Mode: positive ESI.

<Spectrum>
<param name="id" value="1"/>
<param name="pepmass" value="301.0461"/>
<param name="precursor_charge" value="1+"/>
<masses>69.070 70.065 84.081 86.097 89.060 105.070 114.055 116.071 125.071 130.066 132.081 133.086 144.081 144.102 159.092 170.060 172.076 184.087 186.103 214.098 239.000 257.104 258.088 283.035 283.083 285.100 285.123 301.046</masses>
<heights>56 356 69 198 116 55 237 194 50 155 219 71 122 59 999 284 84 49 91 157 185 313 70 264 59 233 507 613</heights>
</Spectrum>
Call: Ion formula probably C14H9N2O6+. This ion alone may not settle the call. Much of the strong signal is not assigned to this ion. Retention 2.5 min.

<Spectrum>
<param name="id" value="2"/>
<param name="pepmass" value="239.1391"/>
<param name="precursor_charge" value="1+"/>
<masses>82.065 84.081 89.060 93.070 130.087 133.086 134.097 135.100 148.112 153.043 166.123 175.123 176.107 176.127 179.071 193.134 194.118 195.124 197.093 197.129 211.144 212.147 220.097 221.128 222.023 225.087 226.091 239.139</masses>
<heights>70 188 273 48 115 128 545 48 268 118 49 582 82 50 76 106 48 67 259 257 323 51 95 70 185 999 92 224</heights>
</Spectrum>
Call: Likely formula C12H18N2O3 ([M+H]+, ion C12H19N2O3+). Estimated probability 0.72. Retention 2.3 min.
Peaks: 82.065: C5H8N+ | 84.081: C5H10N+ | 93.070: C7H9+ | 130.087: C6H12NO2+ | 134.097: C9H12N+ | 148.112: C10H14N+ | 153.043: C7H7NO3+• | 166.123: C10H16NO+ | 175.123: C11H15N2+ | 176.107: C11H14NO+ | 179.071: C10H11O3+ | 193.134: C11H17N2O+ | 194.118: C11H16NO2+ | 197.093: C9H13N2O3+ | 197.129: C10H17N2O2+ | 211.144: C11H19N2O2+ | 221.128: C12H17N2O2+ | 239.139: C12H19N2O3+ (precursor)

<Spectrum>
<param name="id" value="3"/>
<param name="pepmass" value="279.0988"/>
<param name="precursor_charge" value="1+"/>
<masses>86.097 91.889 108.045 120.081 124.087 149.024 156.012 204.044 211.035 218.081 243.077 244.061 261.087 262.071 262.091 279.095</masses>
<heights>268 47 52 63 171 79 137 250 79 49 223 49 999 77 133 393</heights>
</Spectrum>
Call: Ion formula probably C13H15N2O5+. This scan alone may not settle the call. Estimated probability 0.65. Retention 2.4 min.
Peaks: 108.045: C6H6NO+ | 120.081: C8H10N+ | 149.024: C8H5O3+ | 211.035: C8H7N2O5+ | 218.081: C12H12NO3+ | 243.077: C13H11N2O3+ | 244.061: C13H10NO4+ | 261.087: C13H13N2O4+ | 262.071: C13H12NO5+ | 279.095: C13H15N2O5+ (precursor)

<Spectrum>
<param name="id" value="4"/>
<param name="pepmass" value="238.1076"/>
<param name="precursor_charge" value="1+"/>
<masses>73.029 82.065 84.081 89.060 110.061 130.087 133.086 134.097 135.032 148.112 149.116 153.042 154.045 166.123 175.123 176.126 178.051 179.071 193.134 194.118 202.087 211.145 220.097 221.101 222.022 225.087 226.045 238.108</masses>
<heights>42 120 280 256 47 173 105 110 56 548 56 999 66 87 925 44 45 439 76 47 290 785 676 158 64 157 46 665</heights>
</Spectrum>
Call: Likely formula C12H15NO4 ([M+H]+, ion C12H16NO4+). Estimated probability 0.87. Retention 2.3 min.
Peaks: 73.029: C3H5O2+ | 82.065: C5H8N+ | 84.081: C5H10N+ | 89.060: C4H9O2+ | 110.061: C6H8NO+ | 130.087: C6H12NO2+ | 133.086: C6H13O3+ | 134.097: C9H12N+ | 148.112: C10H14N+ | 153.042: C7H7NO3+• | 166.123: C10H16NO+ | 178.051: C9H8NO3+ | 179.071: C10H11O3+ | 194.118: C11H16NO2+ | 202.087: C12H12NO2+ | 220.097: C12H14NO3+ | 238.108: C12H16NO4+ (precursor)

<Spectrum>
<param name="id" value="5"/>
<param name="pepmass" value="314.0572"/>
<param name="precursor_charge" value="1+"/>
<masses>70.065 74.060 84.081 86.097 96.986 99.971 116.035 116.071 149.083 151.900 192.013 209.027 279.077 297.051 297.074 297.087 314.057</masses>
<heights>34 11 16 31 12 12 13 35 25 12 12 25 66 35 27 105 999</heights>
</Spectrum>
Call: Ion formula C13H13N3NaO3S+; adduct and structure open. This ion alone may not settle the call. Retention 2.4 min.

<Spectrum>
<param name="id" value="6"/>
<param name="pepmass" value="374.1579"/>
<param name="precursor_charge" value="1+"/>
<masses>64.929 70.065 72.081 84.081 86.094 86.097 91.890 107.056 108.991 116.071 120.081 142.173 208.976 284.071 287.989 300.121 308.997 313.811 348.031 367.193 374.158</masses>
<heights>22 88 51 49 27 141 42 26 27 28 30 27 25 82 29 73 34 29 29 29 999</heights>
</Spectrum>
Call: Tentatively Retrorsine, CC=C1CC(C)C(O)(CO)C(=O)OCC2=CCN3CCC(OC1=O)C23 (C18H25NO6, [M+Na]+). This scan alone may not settle the call. Estimated probability 0.59. Retention 2.3 min.
Candidates for C18H25NO6 [M+Na]+, with the chance of each: Retrorsine, CC=C1CC(C)C(O)(CO)C(=O)OCC2=CCN3CCC(OC1=O)C23 (59%) | other (41%)
Peaks: 70.065: C4H8N+ | 72.081: C4H10N+ | 84.081: C5H10N+ | 86.097: C5H12N+ | 116.071: C5H10NO2+ | 120.081: C8H10N+ | 300.121: C15H19NNaO4+ | 374.158: C18H25NNaO6+ (precursor)

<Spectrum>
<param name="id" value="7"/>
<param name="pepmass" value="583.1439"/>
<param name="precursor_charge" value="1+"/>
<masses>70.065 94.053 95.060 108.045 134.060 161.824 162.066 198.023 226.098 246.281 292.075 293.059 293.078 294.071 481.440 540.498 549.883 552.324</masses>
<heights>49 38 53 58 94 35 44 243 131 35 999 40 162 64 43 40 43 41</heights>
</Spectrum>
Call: Ion formula C26H27N6O6S2+; adduct and structure open. Retention 2.4 min.

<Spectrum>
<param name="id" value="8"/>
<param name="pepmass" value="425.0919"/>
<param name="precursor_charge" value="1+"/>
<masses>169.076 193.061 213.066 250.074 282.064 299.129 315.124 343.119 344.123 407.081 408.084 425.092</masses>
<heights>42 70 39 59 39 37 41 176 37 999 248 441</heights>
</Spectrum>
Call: Likely formula C20H16N4O5S ([M+H]+, ion C20H17N4O5S+). Estimated probability 0.89. Retention 2.2 min.
Peaks: 193.061: C9H9N2O3+ | 315.124: C19H15N4O+ | 343.119: C20H15N4O2+ | 407.081: C20H15N4O4S+ | 425.092: C20H17N4O5S+ (precursor)

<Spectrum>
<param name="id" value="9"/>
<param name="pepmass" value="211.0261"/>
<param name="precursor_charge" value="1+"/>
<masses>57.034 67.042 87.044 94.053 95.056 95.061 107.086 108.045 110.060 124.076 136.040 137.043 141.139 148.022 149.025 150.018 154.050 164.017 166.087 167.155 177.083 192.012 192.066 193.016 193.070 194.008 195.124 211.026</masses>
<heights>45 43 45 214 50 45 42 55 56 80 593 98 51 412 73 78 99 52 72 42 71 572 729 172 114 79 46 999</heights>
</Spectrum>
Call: Small ions: 110.060 C6H8NO+, 108.045 C6H6NO+, 95.061 C5H7N2+, 87.044 C4H7O2+, 57.034 C3H5O+. Formula: undetermined. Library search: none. Retention 2.6 min.

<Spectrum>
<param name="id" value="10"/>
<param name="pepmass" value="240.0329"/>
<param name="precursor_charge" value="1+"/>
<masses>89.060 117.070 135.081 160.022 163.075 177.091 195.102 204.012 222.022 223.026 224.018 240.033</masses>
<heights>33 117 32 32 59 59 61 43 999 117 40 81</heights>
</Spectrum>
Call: Mass differences fit H2O to 222.022. Tentative formulas, best first: C10H10NO4S+ 0.72. The first would be C10H9NO4S as [M+H]+. Under C10H10NO4S+: fragments: 222.022 C10H8NO3S+, 204.012 C10H6NO2S+, 117.070 C9H9+. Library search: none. Retention 2.5 min.

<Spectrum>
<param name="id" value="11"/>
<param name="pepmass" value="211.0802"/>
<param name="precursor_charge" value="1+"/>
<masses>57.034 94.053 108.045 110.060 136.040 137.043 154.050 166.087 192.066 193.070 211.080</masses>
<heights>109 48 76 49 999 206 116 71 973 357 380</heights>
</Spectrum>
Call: Tentatively 2-hydroxy-5-(propanoylamino)benzoic acid, CCC(=O)Nc1ccc(O)c(C(=O)O)c1 (C10H11NO4, [M+H]+). Likely class: Benzene and substituted derivatives. What was isolated is the M+1 isotope of that ion. Estimated probability 0.67. Retention 2.5 min.

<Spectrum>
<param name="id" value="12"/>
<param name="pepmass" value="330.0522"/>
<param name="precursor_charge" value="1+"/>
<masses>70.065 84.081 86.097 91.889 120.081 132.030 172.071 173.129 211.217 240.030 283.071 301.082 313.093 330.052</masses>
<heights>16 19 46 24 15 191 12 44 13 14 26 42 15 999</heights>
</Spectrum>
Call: Likely formula C13H13N3O4S ([M+Na]+, ion C13H13N3NaO4S+). Likely class: Benzene and substituted derivatives. This ion alone may not settle the call. Estimated probability 0.89. Retention 2.5 min.
Peaks: 70.065: C4H8N+ | 84.081: C5H10N+ | 120.081: C8H10N+ | 132.030: C4H6NO4+ | 330.052: C13H13N3NaO4S+ (precursor)

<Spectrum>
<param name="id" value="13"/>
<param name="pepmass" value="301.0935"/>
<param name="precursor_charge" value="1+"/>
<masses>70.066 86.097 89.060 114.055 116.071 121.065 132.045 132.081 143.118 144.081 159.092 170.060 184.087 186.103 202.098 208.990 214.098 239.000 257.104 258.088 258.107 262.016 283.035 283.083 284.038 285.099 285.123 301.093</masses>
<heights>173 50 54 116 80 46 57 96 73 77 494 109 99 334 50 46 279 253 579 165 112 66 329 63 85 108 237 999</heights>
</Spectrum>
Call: Ion formula probably C14H13N4O4+. This spectrum alone may not be enough to confirm it. Estimated probability 0.64. Retention 2.5 min.
Candidates for C14H12N4O4 [M+H]+, with the chance of each: 2-(7,8-dimethyl-2,4-dioxobenzo[g]pteridin-10-yl)acetic acid, Cc1cc2nc3c(=O)[nH]c(=O)nc-3n(CC(=O)O)c2cc1C (33%) | other (67%)
Peaks: 70.066: C4H8N+ | 114.055: C5H8NO2+ | 121.065: C8H9O+ | 132.045: C8H6NO+ | 132.081: C9H10N+ | 144.081: C10H10N+ | 159.092: C10H11N2+ | 170.060: C11H8NO+ | 184.087: C11H10N3+ | 186.103: C11H12N3+ | 202.098: C11H12N3O+ | 214.098: C12H12N3O+ | 257.104: C13H13N4O2+ | 258.088: C13H12N3O3+ | 283.083: C14H11N4O3+ | 301.093: C14H13N4O4+ (precursor)

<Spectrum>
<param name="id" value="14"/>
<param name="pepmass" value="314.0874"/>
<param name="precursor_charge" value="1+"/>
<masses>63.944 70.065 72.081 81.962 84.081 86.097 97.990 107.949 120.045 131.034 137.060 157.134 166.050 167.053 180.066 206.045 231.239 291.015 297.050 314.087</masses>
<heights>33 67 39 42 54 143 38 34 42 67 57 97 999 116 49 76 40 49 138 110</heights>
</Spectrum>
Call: Tentatively CC(O)(CC(Nc1cc(C(=O)O)ccc1O)C(=O)O)C(=O)O or a related isomer (C13H15NO8, [M+H]+). Likely class: Carboxylic acids and derivatives. Estimated probability 0.58. Retention 2.5 min.
Candidates for C13H15NO8 [M+H]+, with the chance of each: CC(O)(CC(Nc1cc(C(=O)O)ccc1O)C(=O)O)C(=O)O (35%) | other (65%)
Peaks: 70.065: C4H8N+ | 84.081: C5H10N+ | 86.097: C5H12N+ | 120.045: C7H6NO+ | 131.034: C5H7O4+ | 137.060: C8H9O2+ | 166.050: C8H8NO3+ | 180.066: C9H10NO3+ | 206.045: C10H8NO4+ | 314.087: C13H16NO8+ (precursor)

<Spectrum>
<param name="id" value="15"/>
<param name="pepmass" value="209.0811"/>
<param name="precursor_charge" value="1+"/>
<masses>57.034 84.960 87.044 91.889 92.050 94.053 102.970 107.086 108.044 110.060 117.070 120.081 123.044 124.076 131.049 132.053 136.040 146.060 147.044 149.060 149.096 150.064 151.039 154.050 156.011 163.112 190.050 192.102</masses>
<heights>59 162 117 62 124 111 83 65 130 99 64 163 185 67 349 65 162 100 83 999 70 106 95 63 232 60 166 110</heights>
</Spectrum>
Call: Mass differences fit C2H4O2 to 149.060. Tentative formulas, best first: C11H13O4+ 0.76. Under C11H13O4+: peaks explained: 151.039 C8H7O3+, 149.060 C9H9O2+, 147.044 C9H7O2+, 131.049 C9H7O+, 123.044 C7H7O2+, 117.070 C9H9+, 107.086 C8H11+, 87.044 C4H7O2+, 57.034 C3H5O+. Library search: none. Retention 2.4 min.

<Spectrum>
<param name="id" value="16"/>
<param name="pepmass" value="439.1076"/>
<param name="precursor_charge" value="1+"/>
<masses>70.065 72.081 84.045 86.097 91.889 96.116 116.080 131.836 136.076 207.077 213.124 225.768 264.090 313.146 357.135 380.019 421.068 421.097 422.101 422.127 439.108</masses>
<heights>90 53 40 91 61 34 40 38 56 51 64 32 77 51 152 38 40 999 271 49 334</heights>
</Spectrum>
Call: Mass differences fit H2O to 421.097. Small ions: 136.076 C8H10NO+, 86.097 C5H12N+, 72.081 C4H10N+, 70.065 C4H8N+. Tentative formulas, best first: C21H19N4O5S+ 0.40. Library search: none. Retention 2.5 min.

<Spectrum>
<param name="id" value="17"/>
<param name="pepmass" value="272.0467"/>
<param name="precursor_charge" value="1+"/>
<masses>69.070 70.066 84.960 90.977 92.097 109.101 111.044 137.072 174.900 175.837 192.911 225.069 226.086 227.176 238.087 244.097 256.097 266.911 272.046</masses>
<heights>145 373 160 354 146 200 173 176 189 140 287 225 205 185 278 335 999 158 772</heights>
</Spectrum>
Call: Ion formula C11H11N3NaO2S+; adduct and structure open. This ion alone may not settle the call. Much of the strong signal is not assigned to this ion. Retention 2.6 min.

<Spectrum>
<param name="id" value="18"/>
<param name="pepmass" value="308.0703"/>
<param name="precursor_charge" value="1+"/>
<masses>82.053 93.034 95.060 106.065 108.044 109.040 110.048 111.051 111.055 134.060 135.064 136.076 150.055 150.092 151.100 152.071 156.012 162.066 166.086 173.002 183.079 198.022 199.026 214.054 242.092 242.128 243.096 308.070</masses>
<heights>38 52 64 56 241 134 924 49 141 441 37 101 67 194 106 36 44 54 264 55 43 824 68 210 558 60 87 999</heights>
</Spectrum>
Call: Tentatively N-[4-[(3-hydroxy-2-pyridinyl)sulfamoyl]phenyl]acetamide, CC(=O)Nc1ccc(S(=O)(=O)Nc2ncccc2O)cc1 (C13H13N3O4S, [M+H]+). Likely class: Benzene and substituted derivatives. Estimated probability 0.61. Retention 2.6 min.
Candidates for C13H13N3O4S [M+H]+, with the chance of each: N-[4-[(3-hydroxy-2-pyridinyl)sulfamoyl]phenyl]acetamide, CC(=O)Nc1ccc(S(=O)(=O)Nc2ncccc2O)cc1 (61%) | N-[4-[(5-hydroxy-2-pyridinyl)sulfamoyl]phenyl]acetamide, CC(=O)Nc1ccc(S(=O)(=O)Nc2ccc(O)cn2)cc1 (8%) | other (31%)
Peaks: 93.034: C6H5O+ | 95.060: C5H7N2+ | 106.065: C7H8N+ | 108.044: C6H6NO+ | 109.040: C5H5N2O+ | 110.048: C5H6N2O+• | 111.055: C5H7N2O+ | 134.060: C8H8NO+ | 136.076: C8H10NO+ | 150.055: C8H8NO2+ | 150.092: C9H12NO+ | 156.012: C6H6NO2S+ | 162.066: C8H8N3O+ | 166.086: C9H12NO2+ | 173.002: C5H5N2O3S+ | 198.022: C8H8NO3S+ | 214.054: C9H12NO3S+ | 242.092: C13H12N3O2+ | 308.070: C13H14N3O4S+ (precursor)

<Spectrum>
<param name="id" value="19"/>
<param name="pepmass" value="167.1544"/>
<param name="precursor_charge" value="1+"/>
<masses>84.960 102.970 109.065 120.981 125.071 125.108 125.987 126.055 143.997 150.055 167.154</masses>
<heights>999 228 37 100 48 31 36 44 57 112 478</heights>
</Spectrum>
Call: Ion formula probably C10H19N2+. This spectrum alone may not be enough to confirm it. Much of the strong signal is not assigned to this ion. Retention 2.4 min.

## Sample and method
Source: Homo sapiens
MS platform: Q Exactive
Preparation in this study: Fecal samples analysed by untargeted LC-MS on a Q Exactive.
Clinical group: inflammatory bowel disease
Material: feces
Dataset: IBD Stool Samples Metabolomics
Accession: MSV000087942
